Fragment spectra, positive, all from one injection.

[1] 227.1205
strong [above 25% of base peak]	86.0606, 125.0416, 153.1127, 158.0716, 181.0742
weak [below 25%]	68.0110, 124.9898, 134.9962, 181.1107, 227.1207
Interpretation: Unassigned. It comes off at 2.3 min.

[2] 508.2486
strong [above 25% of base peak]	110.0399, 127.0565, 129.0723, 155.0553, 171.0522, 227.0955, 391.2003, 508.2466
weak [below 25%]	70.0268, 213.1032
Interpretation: No annotation. It comes off at 2.3 min.

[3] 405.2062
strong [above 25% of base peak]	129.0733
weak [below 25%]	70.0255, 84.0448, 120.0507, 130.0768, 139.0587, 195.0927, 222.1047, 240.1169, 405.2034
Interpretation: Likely magnesium adduct ion: MgC14H34N2O8Na+. It comes off at 2.3 min.

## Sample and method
Sample origin: Staphylococcus sp.
Acquired on: impact HD
Sample: material: culture extract of skin isolate; extract: SPE HLB, 100% MeOH elution; setting: human skin isolate; medium: TSB
Data set: Human Skin Microbiome Isolates
Tags: Microorganisms, Human skin, Skin isolates, Skin microbiome
Repository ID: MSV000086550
